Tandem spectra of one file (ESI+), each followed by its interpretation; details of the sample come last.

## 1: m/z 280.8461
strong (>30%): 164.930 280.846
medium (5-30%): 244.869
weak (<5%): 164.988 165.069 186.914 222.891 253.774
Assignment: Reads as inorganic or metal-containing ion. RT = 70 s

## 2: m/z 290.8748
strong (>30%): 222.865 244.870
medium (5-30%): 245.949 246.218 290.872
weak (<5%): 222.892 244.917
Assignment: Reads as inorganic or metal-containing ion. RT = 70 s

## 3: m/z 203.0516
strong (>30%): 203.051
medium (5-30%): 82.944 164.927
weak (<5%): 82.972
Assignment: Reads as inorganic or metal-containing ion. This scan alone may not settle the call. RT = 74 s

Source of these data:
Organism or sample type: Mus musculus
MS platform: 6545 Q-TOF LC/MS
Study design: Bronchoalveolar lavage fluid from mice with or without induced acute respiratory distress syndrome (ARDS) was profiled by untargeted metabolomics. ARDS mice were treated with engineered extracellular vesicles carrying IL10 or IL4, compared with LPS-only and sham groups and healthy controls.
Run details: latitude and longitude as deposited: 40.00 N, 83.02 W; treatment: sham (no EV treatment); health: ARDS model; extract: chloroform-methanol-water (1:3:1); material: bronchoalveolar lavage fluid
Title: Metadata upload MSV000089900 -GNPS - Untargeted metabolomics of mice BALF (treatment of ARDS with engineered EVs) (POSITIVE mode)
